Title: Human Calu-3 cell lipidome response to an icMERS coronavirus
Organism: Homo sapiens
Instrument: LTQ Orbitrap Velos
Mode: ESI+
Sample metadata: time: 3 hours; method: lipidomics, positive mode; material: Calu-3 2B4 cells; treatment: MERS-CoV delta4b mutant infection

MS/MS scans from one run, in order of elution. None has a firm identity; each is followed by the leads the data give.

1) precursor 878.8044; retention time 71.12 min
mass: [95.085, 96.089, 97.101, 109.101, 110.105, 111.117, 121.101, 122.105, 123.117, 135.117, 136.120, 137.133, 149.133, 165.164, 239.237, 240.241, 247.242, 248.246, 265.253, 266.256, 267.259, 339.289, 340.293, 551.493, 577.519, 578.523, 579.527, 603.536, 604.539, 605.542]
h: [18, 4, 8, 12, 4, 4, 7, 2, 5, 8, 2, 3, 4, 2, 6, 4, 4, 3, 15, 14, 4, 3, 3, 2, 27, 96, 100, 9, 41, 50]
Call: Fragments with one fitting formula: 135.117 C10H15+, 123.117 C9H15+, 121.101 C9H13+, 109.101 C8H13+, 97.101 C7H13+, 95.085 C7H11+. No formula scored well. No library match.

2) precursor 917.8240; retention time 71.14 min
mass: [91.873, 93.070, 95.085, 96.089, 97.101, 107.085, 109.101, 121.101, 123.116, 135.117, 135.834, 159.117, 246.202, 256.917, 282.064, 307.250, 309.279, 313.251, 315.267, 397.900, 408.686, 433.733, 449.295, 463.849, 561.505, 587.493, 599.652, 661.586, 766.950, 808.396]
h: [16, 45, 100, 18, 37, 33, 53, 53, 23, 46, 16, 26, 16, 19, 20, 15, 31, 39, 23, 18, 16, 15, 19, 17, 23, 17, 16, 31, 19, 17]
ion: [null, "C7H9+", "C7H11+", null, "C7H13+", "C8H11+", "C8H13+", "C9H13+", "C9H15+", "C10H15+", null, "C12H15+", null, null, null, "C19H33NO2+•", "C20H37O2+", null, null, null, null, null, null, null, null, "C37H65NO4+•", null, "C41H77N2O4+", null, null]
Call: Best ion formula, uncertain: C57H109N2O6+. A better scan would help confirm this.
Structure candidates for C57H105NO6 [M+NH4]+, most likely first: [3-amino-2,3-di(octadec-9-enoyloxy)propyl] octadec-9-enoate, CCCCCCCCC=CCCCCCCCC(=O)OCC(OC(=O)CCCCCCCC=CCCCCCCCC)C(N)OC(=O)CCCCCCCC=CCCCCCCCC, p=0.16; other, p=0.84

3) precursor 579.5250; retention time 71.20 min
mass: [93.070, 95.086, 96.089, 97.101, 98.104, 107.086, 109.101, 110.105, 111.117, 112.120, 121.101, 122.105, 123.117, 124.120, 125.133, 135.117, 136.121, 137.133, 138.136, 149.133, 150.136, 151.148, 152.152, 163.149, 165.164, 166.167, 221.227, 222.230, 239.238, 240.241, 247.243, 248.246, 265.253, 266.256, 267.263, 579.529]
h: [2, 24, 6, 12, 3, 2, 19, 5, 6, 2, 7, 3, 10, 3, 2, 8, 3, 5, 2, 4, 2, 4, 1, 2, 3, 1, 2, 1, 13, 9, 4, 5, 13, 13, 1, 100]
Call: Fragments with one fitting formula: 165.164 C12H21+, 163.149 C12H19+, 151.148 C11H19+, 149.133 C11H17+, 137.133 C10H17+, 135.117 C10H15+, 125.133 C9H17+, 123.117 C9H15+, 121.101 C9H13+, 111.117 C8H15+, 109.101 C8H13+, 107.086 C8H11+, 97.101 C7H13+, 95.086 C7H11+, 93.070 C7H9+. No formula scored well. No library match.

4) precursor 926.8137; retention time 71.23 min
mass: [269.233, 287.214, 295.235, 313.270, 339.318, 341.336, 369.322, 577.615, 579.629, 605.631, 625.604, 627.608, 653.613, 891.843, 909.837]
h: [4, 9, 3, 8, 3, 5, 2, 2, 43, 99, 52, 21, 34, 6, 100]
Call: Best ion formula, uncertain: C59H108NO6+. A better scan would help confirm this.

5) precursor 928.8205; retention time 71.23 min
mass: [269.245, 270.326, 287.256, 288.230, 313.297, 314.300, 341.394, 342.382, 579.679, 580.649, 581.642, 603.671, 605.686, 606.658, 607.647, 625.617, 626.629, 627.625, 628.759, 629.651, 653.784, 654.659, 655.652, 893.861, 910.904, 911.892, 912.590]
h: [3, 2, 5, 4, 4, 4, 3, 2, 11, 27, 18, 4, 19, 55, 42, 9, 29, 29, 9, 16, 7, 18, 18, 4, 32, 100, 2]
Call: Composition C59H108NO6+; not identified further. The selected precursor is its M+2 isotope peak.

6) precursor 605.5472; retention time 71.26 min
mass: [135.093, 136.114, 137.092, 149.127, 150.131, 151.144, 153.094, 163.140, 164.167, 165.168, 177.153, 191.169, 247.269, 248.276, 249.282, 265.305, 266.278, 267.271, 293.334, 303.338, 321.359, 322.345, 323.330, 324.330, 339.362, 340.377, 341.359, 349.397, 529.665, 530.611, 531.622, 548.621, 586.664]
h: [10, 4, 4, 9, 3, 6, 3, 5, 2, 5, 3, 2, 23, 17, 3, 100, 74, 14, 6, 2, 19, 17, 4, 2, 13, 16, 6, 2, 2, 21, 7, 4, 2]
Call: Composition C39H73O4+; not identified further. A better scan would help confirm this. Much of the strong signal is not assigned to this ion.

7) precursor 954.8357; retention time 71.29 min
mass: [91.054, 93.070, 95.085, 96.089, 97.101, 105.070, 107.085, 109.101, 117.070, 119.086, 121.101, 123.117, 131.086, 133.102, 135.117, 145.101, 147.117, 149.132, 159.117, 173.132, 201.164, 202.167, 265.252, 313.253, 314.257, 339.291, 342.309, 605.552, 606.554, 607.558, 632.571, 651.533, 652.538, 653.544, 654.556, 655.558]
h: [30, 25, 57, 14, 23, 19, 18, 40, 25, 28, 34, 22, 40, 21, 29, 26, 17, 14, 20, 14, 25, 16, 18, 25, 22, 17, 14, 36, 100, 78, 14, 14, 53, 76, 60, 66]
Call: Best ion formula, uncertain: C61H110NO6+. The selected precursor is its M+2 isotope peak.

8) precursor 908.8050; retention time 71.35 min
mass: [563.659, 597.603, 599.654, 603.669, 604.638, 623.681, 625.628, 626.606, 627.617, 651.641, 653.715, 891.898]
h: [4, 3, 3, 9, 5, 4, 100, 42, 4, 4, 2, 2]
ion: [null, null, null, null, "C41H82NO+", null, "C44H81O+", "C39H80NO4+", null, null, null, null]
Call: Best ion formula, uncertain: C59H106NO5+. Another ion of the same compound would help confirm this.

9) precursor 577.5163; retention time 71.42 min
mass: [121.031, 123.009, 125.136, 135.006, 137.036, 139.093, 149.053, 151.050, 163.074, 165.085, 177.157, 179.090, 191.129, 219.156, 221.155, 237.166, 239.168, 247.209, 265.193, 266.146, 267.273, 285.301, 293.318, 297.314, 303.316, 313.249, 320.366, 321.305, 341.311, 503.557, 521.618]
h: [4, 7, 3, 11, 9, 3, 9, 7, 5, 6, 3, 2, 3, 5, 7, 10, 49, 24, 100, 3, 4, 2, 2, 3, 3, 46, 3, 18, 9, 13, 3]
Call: Best ion formula, uncertain: C37H69O4+. A better scan would help confirm this.

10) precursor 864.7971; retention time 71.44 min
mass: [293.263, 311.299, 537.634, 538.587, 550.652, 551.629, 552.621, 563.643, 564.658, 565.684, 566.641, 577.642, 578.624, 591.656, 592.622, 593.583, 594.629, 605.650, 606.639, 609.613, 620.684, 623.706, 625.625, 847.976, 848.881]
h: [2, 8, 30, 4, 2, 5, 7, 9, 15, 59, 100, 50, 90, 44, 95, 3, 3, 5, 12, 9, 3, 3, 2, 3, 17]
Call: Best ion formula, uncertain: C54H106NO6+. A better scan would help confirm this.

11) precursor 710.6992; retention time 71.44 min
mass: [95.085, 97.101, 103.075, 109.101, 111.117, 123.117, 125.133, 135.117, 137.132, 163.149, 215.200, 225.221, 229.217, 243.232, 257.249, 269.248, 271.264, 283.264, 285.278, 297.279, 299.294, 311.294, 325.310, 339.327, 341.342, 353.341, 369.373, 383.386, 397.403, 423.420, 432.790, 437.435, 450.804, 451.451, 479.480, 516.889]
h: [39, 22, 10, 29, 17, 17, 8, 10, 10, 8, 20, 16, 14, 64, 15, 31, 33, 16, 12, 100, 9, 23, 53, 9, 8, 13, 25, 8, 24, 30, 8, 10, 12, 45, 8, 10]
ion: ["C7H11+", "C7H13+", "C5H11O2+", "C8H13+", "C8H15+", "C9H15+", "C9H17+", "C10H15+", "C10H17+", "C12H19+", "C13H27O2+", "C15H29O+", "C14H29O2+", "C15H31O2+", "C16H33O2+", "C17H33O2+", "C17H35O2+", "C18H35O2+", "C18H37O2+", "C19H37O2+", "C19H39O2+", "C20H39O2+", "C21H41O2+", "C22H43O2+", "C22H45O2+", "C23H45O2+", "C24H49O2+", null, "C26H53O2+", "C28H55O2+", null, "C29H57O2+", null, "C30H59O2+", null, null]
Call: C45H92NO4+; most likely C45H88O4 as [M+NH4]+. No structure assigned.

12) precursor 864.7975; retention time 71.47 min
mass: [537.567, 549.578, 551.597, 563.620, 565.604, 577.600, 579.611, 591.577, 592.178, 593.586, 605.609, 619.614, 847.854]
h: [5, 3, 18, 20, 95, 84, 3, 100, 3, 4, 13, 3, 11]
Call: Best ion formula, uncertain: C54H106NO6+.

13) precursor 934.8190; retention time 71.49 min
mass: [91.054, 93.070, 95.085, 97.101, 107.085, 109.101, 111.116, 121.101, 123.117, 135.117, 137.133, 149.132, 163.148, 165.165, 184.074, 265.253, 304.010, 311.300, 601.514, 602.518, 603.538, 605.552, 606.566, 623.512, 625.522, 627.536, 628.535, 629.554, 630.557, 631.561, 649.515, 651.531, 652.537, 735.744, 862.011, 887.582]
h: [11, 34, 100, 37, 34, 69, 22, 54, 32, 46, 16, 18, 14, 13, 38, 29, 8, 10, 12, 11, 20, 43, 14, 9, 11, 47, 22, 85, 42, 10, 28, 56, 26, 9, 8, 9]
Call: Fragments with one fitting formula: 165.165 C12H21+, 163.148 C12H19+, 149.132 C11H17+, 137.133 C10H17+, 135.117 C10H15+, 123.117 C9H15+, 121.101 C9H13+, 111.116 C8H15+, 109.101 C8H13+, 107.085 C8H11+, 97.101 C7H13+, 95.085 C7H11+, 93.070 C7H9+, 91.054 C7H7+. No formula scored well. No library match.

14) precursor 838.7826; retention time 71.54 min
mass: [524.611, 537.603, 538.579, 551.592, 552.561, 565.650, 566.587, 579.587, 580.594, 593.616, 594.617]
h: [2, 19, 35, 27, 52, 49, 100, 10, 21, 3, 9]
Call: Best ion formula, uncertain: C52H104NO6+.

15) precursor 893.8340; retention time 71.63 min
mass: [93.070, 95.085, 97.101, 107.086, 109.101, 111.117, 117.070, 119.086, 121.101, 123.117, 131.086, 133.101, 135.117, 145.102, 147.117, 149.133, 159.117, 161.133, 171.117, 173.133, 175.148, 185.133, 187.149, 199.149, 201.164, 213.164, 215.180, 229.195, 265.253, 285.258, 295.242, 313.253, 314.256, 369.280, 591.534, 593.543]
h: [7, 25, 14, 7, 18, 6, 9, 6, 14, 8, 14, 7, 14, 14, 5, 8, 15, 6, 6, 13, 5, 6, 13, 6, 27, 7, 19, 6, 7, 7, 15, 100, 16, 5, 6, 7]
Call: Fragments with one fitting formula: 173.133 C13H17+, 171.117 C13H15+, 161.133 C12H17+, 159.117 C12H15+, 149.133 C11H17+, 147.117 C11H15+, 145.102 C11H13+, 135.117 C10H15+, 133.101 C10H13+, 131.086 C10H11+, 123.117 C9H15+, 121.101 C9H13+, 119.086 C9H11+, 117.070 C9H9+, 111.117 C8H15+, 109.101 C8H13+, 107.086 C8H11+, 97.101 C7H13+, 95.085 C7H11+, 93.070 C7H9+. No formula scored well. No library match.
